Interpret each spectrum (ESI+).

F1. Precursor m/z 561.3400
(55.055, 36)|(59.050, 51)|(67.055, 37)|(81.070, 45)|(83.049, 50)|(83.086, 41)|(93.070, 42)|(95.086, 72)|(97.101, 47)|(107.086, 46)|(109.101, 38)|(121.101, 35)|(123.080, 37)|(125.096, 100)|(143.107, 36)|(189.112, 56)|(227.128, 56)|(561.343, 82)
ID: Tentative composition C30H50NaO8+. This ion alone may not settle the call. Elutes at 220 s.
Fragment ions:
  m/z 55.055 C4H7+
  m/z 59.050 C3H7O+
  m/z 67.055 C5H7+
  m/z 81.070 C6H9+
  m/z 83.049 C5H7O+
  m/z 83.086 C6H11+
  m/z 93.070 C7H9+
  m/z 95.086 C7H11+
  m/z 97.101 C7H13+
  m/z 107.086 C8H11+
  m/z 109.101 C8H13+
  m/z 143.107 C8H15O2+
  m/z 189.112 C9H17O4+
  m/z 227.128 C12H19O4+
  m/z 561.343 C30H50NaO8+ precursor

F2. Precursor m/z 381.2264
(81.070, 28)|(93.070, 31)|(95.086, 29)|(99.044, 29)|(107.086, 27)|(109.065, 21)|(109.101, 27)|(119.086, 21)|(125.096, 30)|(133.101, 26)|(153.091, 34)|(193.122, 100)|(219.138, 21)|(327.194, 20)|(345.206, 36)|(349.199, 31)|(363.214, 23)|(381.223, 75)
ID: Tentative composition C19H34NaO6+. This ion alone may not settle the call. Elutes at 220 s.
Fragment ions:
  m/z 81.070 C6H9+
  m/z 93.070 C7H9+
  m/z 95.086 C7H11+
  m/z 99.044 C5H7O2+
  m/z 107.086 C8H11+
  m/z 109.065 C7H9O+
  m/z 109.101 C8H13+
  m/z 119.086 C9H11+
  m/z 133.101 C10H13+
  m/z 153.091 C9H13O2+
  m/z 193.122 C12H17O2+
  m/z 349.199 C18H30NaO5+
  m/z 363.214 C19H32NaO5+
  m/z 381.223 C19H34NaO6+ precursor

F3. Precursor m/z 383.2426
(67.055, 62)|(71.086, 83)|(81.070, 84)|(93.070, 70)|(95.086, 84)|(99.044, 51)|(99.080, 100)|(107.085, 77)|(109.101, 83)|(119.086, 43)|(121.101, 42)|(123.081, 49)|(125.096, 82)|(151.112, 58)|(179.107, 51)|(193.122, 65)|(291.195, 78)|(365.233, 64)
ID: Tentative composition C21H35O6+. Elutes at 214 s.
Fragment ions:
  m/z 67.055 C5H7+
  m/z 71.086 C5H11+
  m/z 81.070 C6H9+
  m/z 93.070 C7H9+
  m/z 95.086 C7H11+
  m/z 99.044 C5H7O2+
  m/z 99.080 C6H11O+
  m/z 107.085 C8H11+
  m/z 109.101 C8H13+
  m/z 119.086 C9H11+
  m/z 151.112 C10H15O+
  m/z 179.107 C11H15O2+
  m/z 193.122 C12H17O2+
  m/z 291.195 C18H27O3+
  m/z 365.233 C21H33O5+

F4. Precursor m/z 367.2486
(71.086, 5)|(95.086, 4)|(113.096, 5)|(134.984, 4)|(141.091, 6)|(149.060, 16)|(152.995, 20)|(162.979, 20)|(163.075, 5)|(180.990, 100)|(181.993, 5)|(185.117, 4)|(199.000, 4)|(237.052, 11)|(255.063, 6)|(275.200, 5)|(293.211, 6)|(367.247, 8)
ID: Tentative composition C21H35O5+. This scan alone may not settle the call. Much of the strong signal is not assigned to this ion. Elutes at 219 s.

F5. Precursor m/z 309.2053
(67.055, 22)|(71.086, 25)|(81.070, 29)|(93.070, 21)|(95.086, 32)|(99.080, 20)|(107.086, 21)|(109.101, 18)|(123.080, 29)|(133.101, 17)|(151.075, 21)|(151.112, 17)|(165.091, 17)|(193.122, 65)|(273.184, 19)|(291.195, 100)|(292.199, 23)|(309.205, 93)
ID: A weak lead: FA 18:4;O2, C18H28O4, [M+H]+. Elutes at 217 s.
Fragment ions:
  m/z 67.055 C5H7+
  m/z 71.086 C5H11+
  m/z 81.070 C6H9+
  m/z 93.070 C7H9+
  m/z 95.086 C7H11+
  m/z 99.080 C6H11O+
  m/z 107.086 C8H11+
  m/z 109.101 C8H13+
  m/z 133.101 C10H13+
  m/z 151.075 C9H11O2+
  m/z 151.112 C10H15O+
  m/z 165.091 C10H13O2+
  m/z 193.122 C12H17O2+
  m/z 273.184 C18H25O2+
  m/z 291.195 C18H27O3+
  m/z 309.205 C18H29O4+ precursor

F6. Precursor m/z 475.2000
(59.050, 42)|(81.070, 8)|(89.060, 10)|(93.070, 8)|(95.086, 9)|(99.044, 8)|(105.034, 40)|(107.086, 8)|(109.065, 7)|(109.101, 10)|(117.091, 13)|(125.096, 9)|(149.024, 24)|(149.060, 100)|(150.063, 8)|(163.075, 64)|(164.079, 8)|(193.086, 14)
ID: Tentatively O=C(OCCOCCOCCOCCOCCOC(=O)c1ccccc1)C(=O)c1ccccc1 or a related isomer (C25H30O9, [M+H]+). Elutes at 217 s.
Ranked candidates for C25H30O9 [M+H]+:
  O=C(OCCOCCOCCOCCOCCOC(=O)c1ccccc1)C(=O)c1ccccc1 16%
  something else 84%
Fragment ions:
  m/z 59.050 C3H7O+
  m/z 81.070 C6H9+
  m/z 89.060 C4H9O2+
  m/z 93.070 C7H9+
  m/z 95.086 C7H11+
  m/z 99.044 C5H7O2+
  m/z 105.034 C7H5O+
  m/z 107.086 C8H11+
  m/z 109.065 C7H9O+
  m/z 109.101 C8H13+
  m/z 117.091 C6H13O2+
  m/z 149.024 C8H5O3+
  m/z 149.060 C9H9O2+
  m/z 163.075 C10H11O2+
  m/z 193.086 C11H13O3+

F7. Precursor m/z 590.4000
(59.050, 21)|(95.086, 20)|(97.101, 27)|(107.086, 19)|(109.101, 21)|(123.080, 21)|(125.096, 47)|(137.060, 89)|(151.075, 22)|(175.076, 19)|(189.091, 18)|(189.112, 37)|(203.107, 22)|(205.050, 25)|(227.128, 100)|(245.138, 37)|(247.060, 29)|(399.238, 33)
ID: Low-mass fragments fit 109.101 C8H13+, 107.086 C8H11+, 97.101 C7H13+, 95.086 C7H11+, 59.050 C3H7O+. Elutes at 218 s.

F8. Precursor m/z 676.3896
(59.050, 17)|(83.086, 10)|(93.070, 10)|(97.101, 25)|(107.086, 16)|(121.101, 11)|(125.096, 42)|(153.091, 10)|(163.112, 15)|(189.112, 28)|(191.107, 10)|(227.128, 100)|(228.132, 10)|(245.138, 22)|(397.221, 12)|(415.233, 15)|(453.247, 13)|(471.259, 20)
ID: Low-mass fragments fit 107.086 C8H11+, 97.101 C7H13+, 93.070 C7H9+, 83.086 C6H11+, 59.050 C3H7O+. Formula candidates: C33H58NO13+ (96% of fragment height). Elutes at 219 s.

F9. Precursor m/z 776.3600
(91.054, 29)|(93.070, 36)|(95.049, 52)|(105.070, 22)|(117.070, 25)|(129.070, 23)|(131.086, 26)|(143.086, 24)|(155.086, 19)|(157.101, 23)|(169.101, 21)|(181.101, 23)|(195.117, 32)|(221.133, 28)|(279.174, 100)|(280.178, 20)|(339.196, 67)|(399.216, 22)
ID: Low-mass fragments fit 169.101 C13H13+, 157.101 C12H13+, 155.086 C12H11+, 143.086 C11H11+, 131.086 C10H11+, 129.070 C10H9+, 117.070 C9H9+, 105.070 C8H9+, 93.070 C7H9+, 91.054 C7H7+. Elutes at 216 s.

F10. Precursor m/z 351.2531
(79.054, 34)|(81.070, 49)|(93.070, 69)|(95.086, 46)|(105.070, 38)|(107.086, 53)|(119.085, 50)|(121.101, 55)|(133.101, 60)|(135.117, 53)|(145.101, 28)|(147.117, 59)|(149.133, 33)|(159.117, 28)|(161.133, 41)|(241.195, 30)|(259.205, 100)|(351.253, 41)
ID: Ion C21H35O4+, likely [M+H]+ of C21H34O4; structure open. Elutes at 220 s.
Fragment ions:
  m/z 79.054 C6H7+
  m/z 81.070 C6H9+
  m/z 93.070 C7H9+
  m/z 95.086 C7H11+
  m/z 105.070 C8H9+
  m/z 107.086 C8H11+
  m/z 119.085 C9H11+
  m/z 133.101 C10H13+
  m/z 135.117 C10H15+
  m/z 145.101 C11H13+
  m/z 147.117 C11H15+
  m/z 149.133 C11H17+
  m/z 159.117 C12H15+
  m/z 161.133 C12H17+
  m/z 241.195 C18H25+
  m/z 259.205 C18H27O+
  m/z 351.253 C21H35O4+ precursor

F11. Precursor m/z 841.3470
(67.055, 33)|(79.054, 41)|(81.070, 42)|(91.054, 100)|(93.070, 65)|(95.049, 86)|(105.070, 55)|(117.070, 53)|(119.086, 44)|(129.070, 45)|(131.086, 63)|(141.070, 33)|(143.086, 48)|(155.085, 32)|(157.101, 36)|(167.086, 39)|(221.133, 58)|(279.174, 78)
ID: Low-mass fragments fit 157.101 C12H13+, 155.085 C12H11+, 143.086 C11H11+, 141.070 C11H9+, 131.086 C10H11+, 129.070 C10H9+, 119.086 C9H11+, 117.070 C9H9+, 105.070 C8H9+, 93.070 C7H9+, 91.054 C7H7+, 81.070 C6H9+, 79.054 C6H7+, 67.055 C5H7+. Elutes at 215 s.

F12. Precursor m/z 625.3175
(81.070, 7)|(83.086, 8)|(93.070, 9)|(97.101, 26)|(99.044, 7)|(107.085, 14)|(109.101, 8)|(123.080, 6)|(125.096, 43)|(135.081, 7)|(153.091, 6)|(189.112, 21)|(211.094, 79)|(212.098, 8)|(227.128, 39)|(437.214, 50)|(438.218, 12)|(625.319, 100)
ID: Tentative composition C30H50NaO12+. Elutes at 219 s.
Fragment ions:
  m/z 81.070 C6H9+
  m/z 83.086 C6H11+
  m/z 93.070 C7H9+
  m/z 97.101 C7H13+
  m/z 99.044 C5H7O2+
  m/z 107.085 C8H11+
  m/z 109.101 C8H13+
  m/z 135.081 C9H11O+
  m/z 153.091 C9H13O2+
  m/z 189.112 C9H17O4+
  m/z 211.094 C9H16NaO4+
  m/z 227.128 C12H19O4+
  m/z 625.319 C30H50NaO12+ precursor

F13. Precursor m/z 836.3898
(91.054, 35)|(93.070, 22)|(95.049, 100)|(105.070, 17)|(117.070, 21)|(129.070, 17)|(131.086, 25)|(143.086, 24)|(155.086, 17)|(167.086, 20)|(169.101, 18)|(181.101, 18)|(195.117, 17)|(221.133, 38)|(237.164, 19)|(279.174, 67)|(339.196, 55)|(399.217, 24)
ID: Low-mass fragments fit 169.101 C13H13+, 155.086 C12H11+, 143.086 C11H11+, 131.086 C10H11+, 129.070 C10H9+, 117.070 C9H9+, 105.070 C8H9+, 93.070 C7H9+, 91.054 C7H7+. Elutes at 215 s.

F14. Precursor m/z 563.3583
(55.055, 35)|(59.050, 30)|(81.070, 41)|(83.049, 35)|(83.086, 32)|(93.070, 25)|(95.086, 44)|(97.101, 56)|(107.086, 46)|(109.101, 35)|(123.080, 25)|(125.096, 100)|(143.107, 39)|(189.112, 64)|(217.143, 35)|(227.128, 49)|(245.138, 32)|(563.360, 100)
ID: Tentative composition C30H52NaO8+. This scan alone may not settle the call. Elutes at 219 s.
Fragment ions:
  m/z 55.055 C4H7+
  m/z 59.050 C3H7O+
  m/z 81.070 C6H9+
  m/z 83.049 C5H7O+
  m/z 83.086 C6H11+
  m/z 93.070 C7H9+
  m/z 95.086 C7H11+
  m/z 97.101 C7H13+
  m/z 107.086 C8H11+
  m/z 109.101 C8H13+
  m/z 143.107 C8H15O2+
  m/z 189.112 C9H17O4+
  m/z 217.143 C11H21O4+
  m/z 227.128 C12H19O4+
  m/z 245.138 C12H21O5+
  m/z 563.360 C30H52NaO8+ precursor

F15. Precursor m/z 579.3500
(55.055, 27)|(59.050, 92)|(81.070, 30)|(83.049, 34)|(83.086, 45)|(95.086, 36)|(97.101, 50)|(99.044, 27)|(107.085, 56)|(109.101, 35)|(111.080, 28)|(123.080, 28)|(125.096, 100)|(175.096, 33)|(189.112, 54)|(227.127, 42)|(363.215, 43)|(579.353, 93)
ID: Tentative composition C32H51O9+. This scan alone may not settle the call. Elutes at 214 s.
Fragment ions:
  m/z 55.055 C4H7+
  m/z 59.050 C3H7O+
  m/z 81.070 C6H9+
  m/z 83.049 C5H7O+
  m/z 83.086 C6H11+
  m/z 95.086 C7H11+
  m/z 97.101 C7H13+
  m/z 99.044 C5H7O2+
  m/z 107.085 C8H11+
  m/z 109.101 C8H13+
  m/z 111.080 C7H11O+
  m/z 175.096 C8H15O4+
  m/z 189.112 C9H17O4+
  m/z 227.127 C12H19O4+
  m/z 363.215 C21H31O5+
  m/z 579.353 C32H51O9+ precursor

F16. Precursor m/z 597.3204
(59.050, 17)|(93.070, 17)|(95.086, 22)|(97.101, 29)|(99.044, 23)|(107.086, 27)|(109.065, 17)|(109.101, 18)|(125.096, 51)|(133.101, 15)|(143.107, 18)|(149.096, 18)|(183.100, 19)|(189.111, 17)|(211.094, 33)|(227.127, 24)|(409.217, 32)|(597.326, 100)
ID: Ion C29H50NaO11+, likely [M+Na]+ of C29H50O11; structure open. This scan alone may not settle the call. Elutes at 217 s.
Fragment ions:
  m/z 59.050 C3H7O+
  m/z 93.070 C7H9+
  m/z 95.086 C7H11+
  m/z 97.101 C7H13+
  m/z 99.044 C5H7O2+
  m/z 107.086 C8H11+
  m/z 109.065 C7H9O+
  m/z 109.101 C8H13+
  m/z 133.101 C10H13+
  m/z 143.107 C8H15O2+
  m/z 149.096 C10H13O+
  m/z 211.094 C9H16NaO4+
  m/z 227.127 C12H19O4+
  m/z 409.217 C20H34NaO7+
  m/z 597.326 C29H50NaO11+ precursor

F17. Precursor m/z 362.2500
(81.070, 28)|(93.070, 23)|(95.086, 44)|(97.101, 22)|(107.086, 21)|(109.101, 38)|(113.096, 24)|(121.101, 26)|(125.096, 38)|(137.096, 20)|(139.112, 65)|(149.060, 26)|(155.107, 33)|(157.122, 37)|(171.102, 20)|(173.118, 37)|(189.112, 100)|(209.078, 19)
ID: Low-mass fragments fit 109.101 C8H13+, 107.086 C8H11+, 97.101 C7H13+, 95.086 C7H11+, 93.070 C7H9+, 81.070 C6H9+. Elutes at 220 s.

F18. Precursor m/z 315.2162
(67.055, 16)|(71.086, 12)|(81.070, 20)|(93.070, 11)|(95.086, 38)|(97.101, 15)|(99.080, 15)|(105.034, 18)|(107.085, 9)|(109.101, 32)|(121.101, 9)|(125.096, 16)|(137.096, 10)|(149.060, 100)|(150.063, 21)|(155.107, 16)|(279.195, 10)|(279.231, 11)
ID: Ion C17H31O5+, likely [M+H]+ of C17H30O5; structure open. Elutes at 217 s.
Fragment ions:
  m/z 67.055 C5H7+
  m/z 71.086 C5H11+
  m/z 81.070 C6H9+
  m/z 93.070 C7H9+
  m/z 95.086 C7H11+
  m/z 97.101 C7H13+
  m/z 99.080 C6H11O+
  m/z 105.034 C7H5O+
  m/z 107.085 C8H11+
  m/z 109.101 C8H13+
  m/z 137.096 C9H13O+
  m/z 149.060 C9H9O2+
  m/z 155.107 C9H15O2+
  m/z 279.195 C17H27O3+

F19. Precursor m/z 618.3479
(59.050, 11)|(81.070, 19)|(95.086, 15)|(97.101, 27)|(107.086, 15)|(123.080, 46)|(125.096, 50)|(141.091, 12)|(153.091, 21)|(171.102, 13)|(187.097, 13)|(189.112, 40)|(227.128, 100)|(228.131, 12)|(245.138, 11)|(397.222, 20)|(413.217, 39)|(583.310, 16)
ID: Precursor loses H2O + NH3 to 583.310. Low-mass fragments fit 107.086 C8H11+, 97.101 C7H13+, 95.086 C7H11+, 81.070 C6H9+, 59.050 C3H7O+. Formula candidates: C30H52NO12+ (96% of fragment height). Elutes at 215 s.

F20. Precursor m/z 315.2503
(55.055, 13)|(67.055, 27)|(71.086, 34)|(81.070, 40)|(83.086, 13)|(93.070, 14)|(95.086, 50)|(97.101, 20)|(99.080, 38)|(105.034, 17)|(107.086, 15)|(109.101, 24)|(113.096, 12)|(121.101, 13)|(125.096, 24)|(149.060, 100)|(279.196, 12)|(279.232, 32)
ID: Ion C18H35O4+, likely [M+H]+ of C18H34O4; structure open. Class: Fatty Acyls. Elutes at 216 s.
Fragment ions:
  m/z 55.055 C4H7+
  m/z 67.055 C5H7+
  m/z 71.086 C5H11+
  m/z 81.070 C6H9+
  m/z 83.086 C6H11+
  m/z 93.070 C7H9+
  m/z 95.086 C7H11+
  m/z 97.101 C7H13+
  m/z 99.080 C6H11O+
  m/z 105.034 C7H5O+
  m/z 107.086 C8H11+
  m/z 109.101 C8H13+
  m/z 113.096 C7H13O+
  m/z 279.232 C18H31O2+

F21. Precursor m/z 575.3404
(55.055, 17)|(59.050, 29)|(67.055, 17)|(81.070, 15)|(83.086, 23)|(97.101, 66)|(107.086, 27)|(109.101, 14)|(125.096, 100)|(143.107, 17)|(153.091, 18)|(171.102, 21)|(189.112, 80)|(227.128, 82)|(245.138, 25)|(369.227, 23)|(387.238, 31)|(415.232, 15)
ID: Tentative composition C29H51O11+. Elutes at 217 s.
Fragment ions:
  m/z 55.055 C4H7+
  m/z 59.050 C3H7O+
  m/z 67.055 C5H7+
  m/z 81.070 C6H9+
  m/z 83.086 C6H11+
  m/z 97.101 C7H13+
  m/z 107.086 C8H11+
  m/z 109.101 C8H13+
  m/z 143.107 C8H15O2+
  m/z 153.091 C9H13O2+
  m/z 171.102 C9H15O3+
  m/z 189.112 C9H17O4+
  m/z 227.128 C12H19O4+
  m/z 245.138 C12H21O5+
  m/z 369.227 C20H33O6+
  m/z 387.238 C20H35O7+
  m/z 415.232 C21H35O8+

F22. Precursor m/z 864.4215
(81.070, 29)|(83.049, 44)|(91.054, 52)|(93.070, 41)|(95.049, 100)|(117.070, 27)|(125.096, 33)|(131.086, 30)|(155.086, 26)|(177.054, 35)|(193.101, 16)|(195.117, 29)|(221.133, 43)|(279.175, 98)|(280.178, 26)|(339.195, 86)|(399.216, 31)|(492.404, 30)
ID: Low-mass fragments fit 155.086 C12H11+, 131.086 C10H11+, 117.070 C9H9+, 93.070 C7H9+, 91.054 C7H7+, 81.070 C6H9+. Elutes at 216 s.

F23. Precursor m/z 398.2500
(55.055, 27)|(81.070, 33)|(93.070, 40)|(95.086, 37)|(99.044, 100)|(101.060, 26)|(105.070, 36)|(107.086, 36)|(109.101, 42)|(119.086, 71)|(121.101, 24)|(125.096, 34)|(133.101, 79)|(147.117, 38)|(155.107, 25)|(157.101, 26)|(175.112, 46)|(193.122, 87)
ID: Tentative composition C19H37NNaO6+. This ion alone may not settle the call. Elutes at 220 s.
Fragment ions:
  m/z 55.055 C4H7+
  m/z 81.070 C6H9+
  m/z 93.070 C7H9+
  m/z 95.086 C7H11+
  m/z 99.044 C5H7O2+
  m/z 101.060 C5H9O2+
  m/z 105.070 C8H9+
  m/z 107.086 C8H11+
  m/z 109.101 C8H13+
  m/z 119.086 C9H11+
  m/z 133.101 C10H13+
  m/z 147.117 C11H15+
  m/z 155.107 C9H15O2+
  m/z 157.101 C12H13+
  m/z 175.112 C12H15O+
  m/z 193.122 C12H17O2+

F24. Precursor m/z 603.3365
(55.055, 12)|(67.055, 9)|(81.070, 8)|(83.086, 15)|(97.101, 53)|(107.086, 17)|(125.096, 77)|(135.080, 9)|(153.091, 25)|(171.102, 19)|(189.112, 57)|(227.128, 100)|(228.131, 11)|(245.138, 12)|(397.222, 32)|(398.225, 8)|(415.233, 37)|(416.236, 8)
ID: Tentative composition C30H51O12+. Elutes at 219 s.
Fragment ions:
  m/z 55.055 C4H7+
  m/z 67.055 C5H7+
  m/z 81.070 C6H9+
  m/z 83.086 C6H11+
  m/z 97.101 C7H13+
  m/z 107.086 C8H11+
  m/z 135.080 C9H11O+
  m/z 153.091 C9H13O2+
  m/z 171.102 C9H15O3+
  m/z 189.112 C9H17O4+
  m/z 227.128 C12H19O4+
  m/z 245.138 C12H21O5+
  m/z 397.222 C21H33O7+
  m/z 415.233 C21H35O8+

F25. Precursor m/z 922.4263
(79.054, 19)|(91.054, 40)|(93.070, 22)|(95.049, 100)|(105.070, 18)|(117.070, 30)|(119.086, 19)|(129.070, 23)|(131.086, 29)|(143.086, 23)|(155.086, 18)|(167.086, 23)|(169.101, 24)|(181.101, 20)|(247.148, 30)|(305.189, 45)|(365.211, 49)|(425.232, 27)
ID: Low-mass fragments fit 169.101 C13H13+, 155.086 C12H11+, 143.086 C11H11+, 131.086 C10H11+, 129.070 C10H9+, 119.086 C9H11+, 117.070 C9H9+, 105.070 C8H9+, 93.070 C7H9+, 91.054 C7H7+, 79.054 C6H7+. Elutes at 220 s.

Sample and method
Organism or sample type: Homo sapiens
Instrument: Q Exactive
Material: arm skin swab
Method: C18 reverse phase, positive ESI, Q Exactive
Extract: ethanol-water (9:1)
Time: day 4
MassIVE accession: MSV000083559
